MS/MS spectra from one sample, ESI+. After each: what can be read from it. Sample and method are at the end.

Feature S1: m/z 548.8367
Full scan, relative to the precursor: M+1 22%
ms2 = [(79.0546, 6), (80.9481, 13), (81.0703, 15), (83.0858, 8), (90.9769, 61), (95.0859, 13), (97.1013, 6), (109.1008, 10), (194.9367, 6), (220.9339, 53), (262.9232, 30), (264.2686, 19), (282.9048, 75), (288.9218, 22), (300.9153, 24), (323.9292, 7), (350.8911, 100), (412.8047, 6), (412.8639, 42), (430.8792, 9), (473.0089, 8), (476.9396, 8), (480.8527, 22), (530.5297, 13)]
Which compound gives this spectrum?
Likely inorganic or metal-containing ion. Confidence 0.80. Eluted at 0.6 min. CE 25.

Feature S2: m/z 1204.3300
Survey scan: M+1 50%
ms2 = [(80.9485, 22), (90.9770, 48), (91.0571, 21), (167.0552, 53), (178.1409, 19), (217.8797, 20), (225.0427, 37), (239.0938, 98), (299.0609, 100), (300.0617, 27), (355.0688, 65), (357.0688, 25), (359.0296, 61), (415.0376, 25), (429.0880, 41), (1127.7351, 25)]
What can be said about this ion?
Likely siloxane background ion. Confidence 0.95. Eluted at 0.6 min. CE 25.

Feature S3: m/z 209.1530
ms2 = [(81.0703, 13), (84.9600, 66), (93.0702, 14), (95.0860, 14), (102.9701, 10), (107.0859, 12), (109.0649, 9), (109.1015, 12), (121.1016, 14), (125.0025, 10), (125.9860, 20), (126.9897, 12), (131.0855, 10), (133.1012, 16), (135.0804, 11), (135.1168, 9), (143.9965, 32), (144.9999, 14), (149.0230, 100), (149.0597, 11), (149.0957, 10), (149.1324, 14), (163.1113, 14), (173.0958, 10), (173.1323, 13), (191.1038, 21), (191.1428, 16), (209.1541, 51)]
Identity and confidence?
Ion formula C13H21O2+; adduct and structure open. The spectrum may be mixed. Eluted at 0.6 min. CE 25.

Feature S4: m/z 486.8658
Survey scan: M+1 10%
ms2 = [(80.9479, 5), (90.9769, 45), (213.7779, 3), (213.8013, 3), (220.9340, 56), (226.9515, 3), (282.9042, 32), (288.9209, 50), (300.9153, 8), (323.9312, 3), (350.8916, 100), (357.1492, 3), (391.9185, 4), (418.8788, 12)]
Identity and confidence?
Likely inorganic or metal-containing ion. Confidence 0.80. Eluted at 0.6 min. CE 25.

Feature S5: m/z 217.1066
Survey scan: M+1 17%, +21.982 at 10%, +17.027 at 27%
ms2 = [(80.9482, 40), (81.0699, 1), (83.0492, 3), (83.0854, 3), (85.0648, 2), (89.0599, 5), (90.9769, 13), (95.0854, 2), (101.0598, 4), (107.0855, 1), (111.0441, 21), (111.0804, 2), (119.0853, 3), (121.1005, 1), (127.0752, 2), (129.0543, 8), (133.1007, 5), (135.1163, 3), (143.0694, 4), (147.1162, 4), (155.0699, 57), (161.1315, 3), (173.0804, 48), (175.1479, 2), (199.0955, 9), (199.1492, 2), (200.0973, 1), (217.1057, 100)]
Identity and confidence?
Mass differences fit H2O to 199.0955. Fragments with one fitting formula: 155.0699 C8H11O3+, 129.0543 C6H9O3+, 111.0441 C6H7O2+, 101.0598 C5H9O2+, 89.0599 C4H9O2+. No formula scored well. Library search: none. Eluted at 0.6 min. CE 25.

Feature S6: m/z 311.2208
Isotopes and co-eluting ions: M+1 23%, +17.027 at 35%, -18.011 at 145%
ms2 = [(80.9482, 23), (81.0703, 37, "C6H9+"), (83.0859, 22, "C6H11+"), (90.9768, 100), (95.0855, 49, "C7H11+"), (97.1017, 29, "C7H13+"), (106.9503, 24), (107.0860, 22, "C8H11+"), (109.1007, 22, "C8H13+"), (121.1015, 25, "C9H13+ loss of C9H18O4"), (123.1163, 27, "C9H15+ loss of C9H16O4"), (127.1124, 19, "C8H15O+ loss of C10H16O3"), (131.0854, 22, "C10H11+ loss of C8H20O4"), (135.1164, 24, "C10H15+ loss of C8H16O4"), (137.0591, 18, "C8H9O2+ loss of C10H22O2"), (141.1270, 24, "C9H17O+ loss of C9H14O3"), (142.9379, 28), (164.9203, 30), (184.8886, 30), (247.2065, 20, "C17H27O+ loss of CH2O2 + H2O"), (247.9031, 52), (265.2161, 23, "C17H29O2+ loss of CH2O2"), (265.9135, 57), (266.2564, 27), (275.1999, 72, "C18H27O2+ loss of 2 H2O"), (293.2112, 84, "C18H29O3+ loss of H2O"), (301.8147, 18), (311.2236, 23, "C18H31O4+ precursor")]
Identity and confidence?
Ion formula C18H31O4+; adduct and structure open. Confidence 0.97. Eluted at 0.6 min. CE 25.

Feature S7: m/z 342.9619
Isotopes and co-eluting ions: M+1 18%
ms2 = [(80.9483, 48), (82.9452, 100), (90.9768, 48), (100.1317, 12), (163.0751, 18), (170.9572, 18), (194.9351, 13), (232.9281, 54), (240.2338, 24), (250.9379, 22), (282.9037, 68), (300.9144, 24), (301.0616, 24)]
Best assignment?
Likely inorganic or metal-containing ion. Confidence 0.80. Eluted at 0.6 min. CE 25.

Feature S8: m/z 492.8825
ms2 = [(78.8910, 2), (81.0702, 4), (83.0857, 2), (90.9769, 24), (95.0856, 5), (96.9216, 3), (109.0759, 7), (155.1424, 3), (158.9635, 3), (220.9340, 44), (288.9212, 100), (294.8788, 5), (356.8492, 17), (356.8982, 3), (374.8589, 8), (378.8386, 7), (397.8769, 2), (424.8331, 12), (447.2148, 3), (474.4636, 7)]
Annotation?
Likely inorganic or metal-containing ion. Confidence 0.80. Eluted at 0.6 min. CE 25.

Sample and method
Organism: Homo sapiens
MS platform: ABI Sciex 6600 TripleTOF
Study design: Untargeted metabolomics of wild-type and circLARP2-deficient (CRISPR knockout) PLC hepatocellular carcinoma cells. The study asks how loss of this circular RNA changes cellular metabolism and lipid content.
Material: Cultured cells
Genotype: wild type
Strain: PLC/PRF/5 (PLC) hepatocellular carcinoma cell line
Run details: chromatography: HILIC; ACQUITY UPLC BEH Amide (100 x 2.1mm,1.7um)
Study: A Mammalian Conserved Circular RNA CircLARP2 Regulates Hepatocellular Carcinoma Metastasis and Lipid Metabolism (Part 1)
